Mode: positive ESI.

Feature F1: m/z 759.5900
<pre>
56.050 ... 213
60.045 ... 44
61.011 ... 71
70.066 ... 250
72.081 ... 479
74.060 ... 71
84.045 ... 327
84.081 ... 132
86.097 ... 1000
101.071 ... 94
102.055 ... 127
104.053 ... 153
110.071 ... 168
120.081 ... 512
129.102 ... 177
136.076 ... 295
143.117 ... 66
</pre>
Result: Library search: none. No formula scored well. Low-mass fragments fit 129.102 C6H13N2O+, 120.081 C8H10N+, 110.071 C5H8N3+, 102.055 C4H8NO2+, 101.071 C4H9N2O+, 86.097 C5H12N+, 84.081 C5H10N+, 84.045 C4H6NO+, 74.060 C3H8NO+, 72.081 C4H10N+, 70.066 C4H8N+, 56.050 C3H6N+. Commonly read as 120.081 (phenylalanine immonium), 110.071 (histidine immonium), 86.097 (leucine or isoleucine immonium), though other structures fit. RT 324 s.

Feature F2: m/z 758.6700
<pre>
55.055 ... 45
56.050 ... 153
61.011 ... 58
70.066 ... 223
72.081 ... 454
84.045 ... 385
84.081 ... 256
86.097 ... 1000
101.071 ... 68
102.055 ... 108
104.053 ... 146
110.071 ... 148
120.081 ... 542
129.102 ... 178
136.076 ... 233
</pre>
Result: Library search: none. No formula scored well. Low-mass fragments fit 136.076 C8H10NO+, 129.102 C6H13N2O+, 120.081 C8H10N+, 110.071 C5H8N3+, 102.055 C4H8NO2+, 101.071 C4H9N2O+, 86.097 C5H12N+, 84.081 C5H10N+, 84.045 C4H6NO+, 72.081 C4H10N+, 70.066 C4H8N+, 56.050 C3H6N+. Commonly read as 136.076 (tyrosine immonium), 120.081 (phenylalanine immonium), 86.097 (leucine or isoleucine immonium), though other structures fit. RT 344 s.

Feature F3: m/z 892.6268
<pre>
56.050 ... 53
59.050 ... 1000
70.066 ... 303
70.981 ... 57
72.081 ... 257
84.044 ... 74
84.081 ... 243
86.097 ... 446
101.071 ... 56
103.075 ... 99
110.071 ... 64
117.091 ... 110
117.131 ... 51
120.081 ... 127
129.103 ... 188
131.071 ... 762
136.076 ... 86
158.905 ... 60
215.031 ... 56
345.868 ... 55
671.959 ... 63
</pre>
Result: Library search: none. No formula scored well. Low-mass fragments fit 136.076 C8H10NO+, 131.071 C6H11O3+, 129.103 C6H13N2O+, 120.081 C8H10N+, 110.071 C5H8N3+, 103.075 C5H11O2+, 101.071 C4H9N2O+, 86.097 C5H12N+, 84.081 C5H10N+, 84.044 C4H6NO+, 72.081 C4H10N+, 70.066 C4H8N+, 59.050 C3H7O+, 56.050 C3H6N+. Commonly read as 86.097 (leucine or isoleucine immonium), 84.081 (lysine or pipecolate immonium), 70.066 (proline immonium), though other structures fit. RT 366 s.

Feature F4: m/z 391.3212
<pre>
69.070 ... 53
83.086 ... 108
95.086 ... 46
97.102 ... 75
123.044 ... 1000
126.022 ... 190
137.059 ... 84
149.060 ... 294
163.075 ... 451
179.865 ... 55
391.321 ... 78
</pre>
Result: Best ion formula, uncertain: C25H43O3+. Confidence 0.65. RT 436 s.
Candidates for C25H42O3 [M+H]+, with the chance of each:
- 1-(3,5-dihydroxyphenyl)nonadecan-2-one, CCCCCCCCCCCCCCCCCC(=O)Cc1cc(O)cc(O)c1 0.13
- OCCCCCCCCC=CCCCCCCCCCc1cc(O)cc(O)c1 (in silico) 0.07
- 2-[(Z,2S)-2-hydroxynonadec-14-enyl]benzene-1,4-diol, CCCCC=CCCCCCCCCCCCC(O)Cc1cc(O)ccc1O 0.03
- something else 0.77
Peak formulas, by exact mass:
- 391.321 C25H43O3+ (precursor)
- 163.075 C10H11O2+
- 149.060 C9H9O2+
- 137.059 C8H9O2+
- 123.044 C7H7O2+
- 97.102 C7H13+
- 95.086 C7H11+
- 83.086 C6H11+
- 69.070 C5H9+

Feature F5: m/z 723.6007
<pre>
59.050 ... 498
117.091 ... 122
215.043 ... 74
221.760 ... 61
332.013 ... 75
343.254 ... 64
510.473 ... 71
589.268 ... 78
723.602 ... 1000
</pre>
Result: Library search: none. No formula scored well. Low-mass fragments fit 117.091 C6H13O2+, 59.050 C3H7O+. RT 524 s.

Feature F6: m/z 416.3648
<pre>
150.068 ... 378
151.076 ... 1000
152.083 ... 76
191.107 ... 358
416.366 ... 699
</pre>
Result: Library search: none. Tentative formulas, best first: C24H51NO2P+ (score 0.12, explains 87%). RT 585 s.

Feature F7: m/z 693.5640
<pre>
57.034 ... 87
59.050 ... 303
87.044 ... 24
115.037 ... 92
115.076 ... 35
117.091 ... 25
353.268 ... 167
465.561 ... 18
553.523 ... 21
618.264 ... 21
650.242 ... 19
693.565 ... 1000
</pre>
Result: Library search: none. Tentative formulas, best first: C40H78NaO7+ (score 0.27, explains 78%). Low-mass fragments fit 115.076 C6H11O2+, 87.044 C4H7O2+, 59.050 C3H7O+, 57.034 C3H5O+. RT 629 s.

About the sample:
Source: Mus musculus
MS platform: Q Exactive
Preparation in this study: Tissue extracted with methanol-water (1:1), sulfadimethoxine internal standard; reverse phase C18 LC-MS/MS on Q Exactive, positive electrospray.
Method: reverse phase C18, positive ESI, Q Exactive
Material: caecum
Extract: methanol-water (1:1)
Study: ABX 3D Mouse Plates 1-16
Repository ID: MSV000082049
